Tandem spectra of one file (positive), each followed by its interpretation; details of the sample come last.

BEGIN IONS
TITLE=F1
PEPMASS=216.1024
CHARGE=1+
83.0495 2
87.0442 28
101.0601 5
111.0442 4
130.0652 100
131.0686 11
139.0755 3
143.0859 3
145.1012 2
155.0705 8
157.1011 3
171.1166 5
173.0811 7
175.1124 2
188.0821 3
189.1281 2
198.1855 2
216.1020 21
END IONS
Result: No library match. Formula: undetermined. Small ions: 130.0652 C9H8N+. Commonly read as 130.0652 (indole methylene), though other structures fit. Retention 4.9 min.

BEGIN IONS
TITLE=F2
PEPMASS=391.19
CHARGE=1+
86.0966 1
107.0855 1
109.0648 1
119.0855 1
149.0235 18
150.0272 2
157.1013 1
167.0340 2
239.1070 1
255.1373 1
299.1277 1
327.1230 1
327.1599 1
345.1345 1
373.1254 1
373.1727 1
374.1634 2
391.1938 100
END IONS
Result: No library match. Formula: undetermined. Small ions: 157.1013 C12H13+, 119.0855 C9H11+, 86.0966 C5H12N+. Retention 4.9 min.

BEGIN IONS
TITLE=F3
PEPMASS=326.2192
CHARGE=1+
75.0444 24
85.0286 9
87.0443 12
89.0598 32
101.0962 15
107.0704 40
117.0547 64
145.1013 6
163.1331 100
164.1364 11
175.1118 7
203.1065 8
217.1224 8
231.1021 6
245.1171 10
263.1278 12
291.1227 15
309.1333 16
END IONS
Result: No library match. Formula: undetermined. Small ions: 163.1331 C8H19O3+, 117.0547 C5H9O3+, 107.0704 C4H11O3+. Retention 5.0 min.

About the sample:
Source given for the study: environmental samples
Mass spectrometer: Q Exactive
Preparation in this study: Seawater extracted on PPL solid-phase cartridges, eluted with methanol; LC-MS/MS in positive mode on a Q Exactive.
Material: seawater dissolved organic matter
Method: positive mode
Extract: PPL solid-phase extraction
Title: Marine DOM Hawaii K-Bay Survey
Repository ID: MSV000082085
